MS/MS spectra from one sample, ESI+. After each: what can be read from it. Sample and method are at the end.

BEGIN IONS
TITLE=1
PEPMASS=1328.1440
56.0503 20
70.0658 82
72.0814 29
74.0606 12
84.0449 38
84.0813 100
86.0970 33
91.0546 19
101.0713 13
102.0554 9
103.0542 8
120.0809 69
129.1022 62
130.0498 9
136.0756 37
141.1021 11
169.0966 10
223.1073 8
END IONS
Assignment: Fragments with one fitting formula: 130.0498 C5H8NO3+, 129.1022 C6H13N2O+, 120.0809 C8H10N+, 103.0542 C8H7+, 102.0554 C4H8NO2+, 101.0713 C4H9N2O+, 91.0546 C7H7+, 86.0970 C5H12N+, 84.0813 C5H10N+, 84.0449 C4H6NO+, 74.0606 C3H8NO+, 72.0814 C4H10N+, 70.0658 C4H8N+. Often a marker: 120.0809 (phenylalanine immonium), 91.0546 (benzyl or tropylium), 86.0970 (leucine or isoleucine immonium); isomers are possible. Formula: undetermined. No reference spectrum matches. tR 511 s.

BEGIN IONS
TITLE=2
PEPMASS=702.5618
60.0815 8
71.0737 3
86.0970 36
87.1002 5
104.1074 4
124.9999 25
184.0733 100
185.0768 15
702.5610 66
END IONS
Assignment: Probably SM 34:2;O2, C39H77N2O6P, as [M+H]+. The selected precursor is its M+1 isotope peak. Confidence 0.88. tR 650 s.

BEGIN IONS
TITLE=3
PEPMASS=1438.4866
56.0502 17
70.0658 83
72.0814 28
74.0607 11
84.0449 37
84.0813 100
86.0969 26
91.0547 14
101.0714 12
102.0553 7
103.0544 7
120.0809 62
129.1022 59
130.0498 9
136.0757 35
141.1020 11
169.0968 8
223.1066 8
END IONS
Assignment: Fragments with one fitting formula: 136.0757 C8H10NO+, 130.0498 C5H8NO3+, 129.1022 C6H13N2O+, 120.0809 C8H10N+, 103.0544 C8H7+, 102.0553 C4H8NO2+, 101.0714 C4H9N2O+, 91.0547 C7H7+, 86.0969 C5H12N+, 84.0813 C5H10N+, 84.0449 C4H6NO+, 74.0607 C3H8NO+, 72.0814 C4H10N+, 70.0658 C4H8N+. Often a marker: 136.0757 (tyrosine immonium), 120.0809 (phenylalanine immonium), 86.0969 (leucine or isoleucine immonium); isomers are possible. Formula: undetermined. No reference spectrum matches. tR 496 s.

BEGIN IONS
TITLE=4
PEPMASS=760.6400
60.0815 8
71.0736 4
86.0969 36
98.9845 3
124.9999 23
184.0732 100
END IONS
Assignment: Probably SM 38:1;O2, C43H87N2O6P, as [M+H]+. The selected precursor is its M+1 isotope peak. Confidence 0.84. tR 675 s.

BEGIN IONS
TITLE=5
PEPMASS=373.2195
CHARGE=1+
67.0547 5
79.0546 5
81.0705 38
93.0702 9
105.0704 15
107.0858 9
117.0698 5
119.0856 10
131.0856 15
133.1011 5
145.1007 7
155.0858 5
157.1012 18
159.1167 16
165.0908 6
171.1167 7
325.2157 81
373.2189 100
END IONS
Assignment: Best ion formula, uncertain: C23H33O2S+. Confidence 0.56. tR 401 s.
Peak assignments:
- 67.0547: C5H7+
- 79.0546: C6H7+
- 81.0705: C6H9+
- 93.0702: C7H9+
- 105.0704: C8H9+
- 107.0858: C8H11+
- 117.0698: C9H9+
- 119.0856: C9H11+
- 131.0856: C10H11+
- 133.1011: C10H13+
- 145.1007: C11H13+
- 155.0858: C12H11+
- 157.1012: C12H13+
- 159.1167: C12H15+
- 165.0908: C10H13O2+
- 171.1167: C13H15+
- 373.2189: C23H33O2S+ precursor

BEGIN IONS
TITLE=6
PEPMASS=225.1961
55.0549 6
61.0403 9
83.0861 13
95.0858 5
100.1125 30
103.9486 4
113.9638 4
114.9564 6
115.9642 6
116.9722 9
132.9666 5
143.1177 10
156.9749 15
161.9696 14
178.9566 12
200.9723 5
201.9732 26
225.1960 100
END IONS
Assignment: Tentatively Dicyclohexylurea, O=C(NC1CCCCC1)NC1CCCCC1 (C13H24N2O, [M+H]+). tR 468 s.

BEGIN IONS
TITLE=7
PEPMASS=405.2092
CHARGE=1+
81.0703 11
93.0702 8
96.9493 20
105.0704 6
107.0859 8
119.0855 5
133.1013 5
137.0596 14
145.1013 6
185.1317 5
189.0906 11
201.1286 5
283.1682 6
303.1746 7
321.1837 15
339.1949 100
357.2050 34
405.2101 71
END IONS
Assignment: Ion C23H33O4S+, likely [M+H]+ of C23H32O4S; structure open. tR 428 s.

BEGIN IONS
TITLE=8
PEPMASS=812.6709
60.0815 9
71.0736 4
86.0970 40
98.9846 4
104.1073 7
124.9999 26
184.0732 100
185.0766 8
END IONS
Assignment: Probably SM 42:3;O2, C47H91N2O6P, as [M+H]+. The selected precursor is its M+1 isotope peak. Confidence 0.71. tR 762 s.

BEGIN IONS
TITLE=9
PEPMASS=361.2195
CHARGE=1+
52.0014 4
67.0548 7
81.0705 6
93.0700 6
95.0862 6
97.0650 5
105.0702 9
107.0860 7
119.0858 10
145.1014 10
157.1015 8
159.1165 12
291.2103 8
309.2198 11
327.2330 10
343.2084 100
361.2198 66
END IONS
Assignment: Precursor loses H2S to 327.2330. Fragments with one fitting formula: 157.1015 C12H13+, 145.1014 C11H13+, 119.0858 C9H11+, 107.0860 C8H11+, 105.0702 C8H9+, 95.0862 C7H11+, 93.0700 C7H9+, 81.0705 C6H9+, 67.0548 C5H7+. Formula: undetermined. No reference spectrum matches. tR 401 s.

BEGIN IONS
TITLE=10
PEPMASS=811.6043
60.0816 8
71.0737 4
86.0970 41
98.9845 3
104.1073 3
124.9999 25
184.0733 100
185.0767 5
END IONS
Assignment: Probably PC 38:4, C46H84NO8P, as [M+H]+. The selected precursor is its M+1 isotope peak. Confidence 0.83. tR 577 s.

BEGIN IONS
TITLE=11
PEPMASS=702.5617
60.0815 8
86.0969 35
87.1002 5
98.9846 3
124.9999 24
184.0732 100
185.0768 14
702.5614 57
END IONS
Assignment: Probably SM 34:2;O2, C39H77N2O6P, as [M+H]+. The selected precursor is its M+1 isotope peak. Confidence 0.87. tR 626 s.

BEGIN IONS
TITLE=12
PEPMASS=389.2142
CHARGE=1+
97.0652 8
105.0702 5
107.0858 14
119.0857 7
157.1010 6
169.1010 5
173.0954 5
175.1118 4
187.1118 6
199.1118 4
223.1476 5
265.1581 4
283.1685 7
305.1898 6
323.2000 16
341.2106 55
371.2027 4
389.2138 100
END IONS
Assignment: Best ion formula, uncertain: C23H33O3S+. tR 528 s.

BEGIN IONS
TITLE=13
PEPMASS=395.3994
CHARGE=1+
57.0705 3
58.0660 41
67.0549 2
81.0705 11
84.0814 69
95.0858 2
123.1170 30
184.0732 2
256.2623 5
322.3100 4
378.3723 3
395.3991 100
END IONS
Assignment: Likely N-(2,2,6,6-tetramethylpiperidin-4-yl)hexadecanamide, CCCCCCCCCCCCCCCC(=O)NC1CC(C)(C)NC(C)(C)C1 or a close isomer (C25H50N2O, [M+H]+). Class: Fatty Acyls. Confidence 0.71. tR 588 s.
Peak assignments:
- 57.0705: C4H9+
- 58.0660: C3H8N+
- 81.0705: C6H9+
- 84.0814: C5H10N+
- 123.1170: C9H15+
- 395.3991: C25H51N2O+ precursor
Structure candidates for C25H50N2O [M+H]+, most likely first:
- N-(2,2,6,6-tetramethylpiperidin-4-yl)hexadecanamide, CCCCCCCCCCCCCCCC(=O)NC1CC(C)(C)NC(C)(C)C1, p=71%
- other, p=29%

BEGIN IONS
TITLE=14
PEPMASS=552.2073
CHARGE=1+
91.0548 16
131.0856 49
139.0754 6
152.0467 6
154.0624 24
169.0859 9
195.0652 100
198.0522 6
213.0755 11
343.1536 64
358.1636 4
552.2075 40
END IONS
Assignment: Fragments with one fitting formula: 131.0856 C10H11+, 91.0548 C7H7+. Often a marker: 91.0548 (benzyl or tropylium); isomers are possible. Formula: undetermined. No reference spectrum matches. tR 398 s.

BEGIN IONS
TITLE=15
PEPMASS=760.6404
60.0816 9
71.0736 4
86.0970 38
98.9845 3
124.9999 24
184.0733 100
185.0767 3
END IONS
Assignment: Probably SM 38:1;O2, C43H87N2O6P, as [M+H]+. The selected precursor is its M+1 isotope peak. Confidence 0.85. tR 730 s.

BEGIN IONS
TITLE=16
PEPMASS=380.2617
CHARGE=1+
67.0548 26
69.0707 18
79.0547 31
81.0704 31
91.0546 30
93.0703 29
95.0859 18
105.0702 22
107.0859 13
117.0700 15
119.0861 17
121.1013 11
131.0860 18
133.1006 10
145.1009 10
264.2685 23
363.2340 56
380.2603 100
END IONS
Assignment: Fragments with one fitting formula: 131.0860 C10H11+, 121.1013 C9H13+, 119.0861 C9H11+, 117.0700 C9H9+, 107.0859 C8H11+, 105.0702 C8H9+, 95.0859 C7H11+, 93.0703 C7H9+, 91.0546 C7H7+, 81.0704 C6H9+, 79.0547 C6H7+, 67.0548 C5H7+. Often a marker: 91.0546 (benzyl or tropylium); isomers are possible. Formula: undetermined. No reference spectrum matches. tR 520 s.

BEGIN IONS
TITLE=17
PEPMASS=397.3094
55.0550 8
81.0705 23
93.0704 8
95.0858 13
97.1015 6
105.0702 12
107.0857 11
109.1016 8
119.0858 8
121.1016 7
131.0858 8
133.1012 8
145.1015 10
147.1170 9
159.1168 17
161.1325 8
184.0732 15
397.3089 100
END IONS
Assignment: Fragments with one fitting formula: 161.1325 C12H17+, 147.1170 C11H15+, 145.1015 C11H13+, 133.1012 C10H13+, 131.0858 C10H11+, 121.1016 C9H13+, 119.0858 C9H11+, 109.1016 C8H13+, 107.0857 C8H11+, 105.0702 C8H9+, 97.1015 C7H13+, 95.0858 C7H11+, 93.0704 C7H9+, 81.0705 C6H9+. Formula: undetermined. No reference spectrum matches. tR 612 s.

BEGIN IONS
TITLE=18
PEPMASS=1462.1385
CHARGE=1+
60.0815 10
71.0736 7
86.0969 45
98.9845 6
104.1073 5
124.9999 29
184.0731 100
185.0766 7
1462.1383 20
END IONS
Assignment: Fragments with one fitting formula: 86.0969 C5H12N+, 60.0815 C3H10N+. Formula: undetermined. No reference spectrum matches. tR 743 s.

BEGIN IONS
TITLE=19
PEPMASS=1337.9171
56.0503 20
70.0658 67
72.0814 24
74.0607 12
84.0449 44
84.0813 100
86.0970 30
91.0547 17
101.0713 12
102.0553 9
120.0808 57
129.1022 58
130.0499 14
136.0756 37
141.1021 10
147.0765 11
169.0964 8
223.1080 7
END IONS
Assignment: Fragments with one fitting formula: 147.0765 C5H11N2O3+, 130.0499 C5H8NO3+, 129.1022 C6H13N2O+, 120.0808 C8H10N+, 102.0553 C4H8NO2+, 101.0713 C4H9N2O+, 91.0547 C7H7+, 86.0970 C5H12N+, 84.0813 C5H10N+, 84.0449 C4H6NO+, 74.0607 C3H8NO+, 72.0814 C4H10N+, 70.0658 C4H8N+. Often a marker: 120.0808 (phenylalanine immonium), 91.0547 (benzyl or tropylium), 86.0970 (leucine or isoleucine immonium); isomers are possible. Formula: undetermined. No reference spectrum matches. tR 501 s.

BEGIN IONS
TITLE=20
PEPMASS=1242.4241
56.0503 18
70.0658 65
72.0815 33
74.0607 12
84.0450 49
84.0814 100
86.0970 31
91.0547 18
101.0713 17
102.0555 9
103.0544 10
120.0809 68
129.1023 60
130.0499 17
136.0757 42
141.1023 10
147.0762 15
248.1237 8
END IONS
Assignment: Fragments with one fitting formula: 141.1023 C7H13N2O+, 136.0757 C8H10NO+, 130.0499 C5H8NO3+, 129.1023 C6H13N2O+, 120.0809 C8H10N+, 103.0544 C8H7+, 102.0555 C4H8NO2+, 101.0713 C4H9N2O+, 91.0547 C7H7+, 86.0970 C5H12N+, 84.0814 C5H10N+, 84.0450 C4H6NO+, 74.0607 C3H8NO+, 72.0815 C4H10N+, 70.0658 C4H8N+. Often a marker: 136.0757 (tyrosine immonium), 120.0809 (phenylalanine immonium), 91.0547 (benzyl or tropylium); isomers are possible. Formula: undetermined. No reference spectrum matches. tR 490 s.

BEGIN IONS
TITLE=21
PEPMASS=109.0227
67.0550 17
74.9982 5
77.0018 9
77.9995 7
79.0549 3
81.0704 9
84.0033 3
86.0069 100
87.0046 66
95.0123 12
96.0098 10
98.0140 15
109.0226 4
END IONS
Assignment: Formula: undetermined. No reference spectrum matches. tR 428 s.

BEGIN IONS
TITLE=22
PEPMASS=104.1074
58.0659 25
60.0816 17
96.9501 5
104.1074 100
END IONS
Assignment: [M]+ of C5H14NO; a weak lead is Choline, C[N+](C)(C)CCO or something close to it. Class: Organonitrogen compounds. Confidence 0.62. tR 642 s.
Peak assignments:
- 58.0659: C3H8N+
- 60.0816: C3H10N+
- 104.1074: C5H14NO+ precursor
Structure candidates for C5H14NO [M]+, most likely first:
- Choline, C[N+](C)(C)CCO, p=46%
- other, p=54%

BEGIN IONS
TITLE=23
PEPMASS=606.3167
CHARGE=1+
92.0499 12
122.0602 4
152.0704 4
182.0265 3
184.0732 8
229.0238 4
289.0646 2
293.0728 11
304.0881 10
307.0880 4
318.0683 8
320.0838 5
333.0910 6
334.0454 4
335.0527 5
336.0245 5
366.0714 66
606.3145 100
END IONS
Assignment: Fragments with one fitting formula: 122.0602 C7H8NO+, 92.0499 C6H6N+. Formula: undetermined. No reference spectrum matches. tR 735 s.

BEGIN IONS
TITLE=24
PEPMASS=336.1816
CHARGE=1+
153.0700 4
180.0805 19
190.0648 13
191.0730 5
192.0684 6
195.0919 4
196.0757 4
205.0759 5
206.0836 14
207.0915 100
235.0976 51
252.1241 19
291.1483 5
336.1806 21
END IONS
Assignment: [M+H]+ of C19H21N5O, probably N-[[4-[2-(2H-tetrazol-5-yl)phenyl]phenyl]methyl]pentanamide, CCCCC(=O)NCc1ccc(-c2ccccc2-c2nn[nH]n2)cc1. Class: Benzene and substituted derivatives. Confidence 0.74. tR 408 s.
Peak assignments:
- 153.0700: C12H9+
- 180.0805: C13H10N+
- 190.0648: C14H8N+
- 195.0919: C13H11N2+
- 205.0759: C14H9N2+
- 206.0836: C14H10N2+•
- 207.0915: C14H11N2+
- 235.0976: C14H11N4+ from *Cc1ccc(-c2ccccc2-c2nn[nH]n2)cc1
- 336.1806: C19H22N5O+ precursor
Structure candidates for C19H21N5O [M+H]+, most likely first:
- N-[[4-[2-(2H-tetrazol-5-yl)phenyl]phenyl]methyl]pentanamide, CCCCC(=O)NCc1ccc(-c2ccccc2-c2nn[nH]n2)cc1, p=74%
- other, p=26%

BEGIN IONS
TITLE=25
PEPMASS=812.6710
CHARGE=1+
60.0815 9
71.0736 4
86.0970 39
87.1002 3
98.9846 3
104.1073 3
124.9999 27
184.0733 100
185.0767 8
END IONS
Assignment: Probably SM 42:3;O2, C47H91N2O6P, as [M+H]+. The selected precursor is its M+1 isotope peak. Confidence 0.70. tR 675 s.

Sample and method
Organism or sample type: Homo sapiens
Study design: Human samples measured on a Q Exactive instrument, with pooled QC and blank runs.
Method: Q Exactive
Title: data grenoble-08-06-2020-blabla
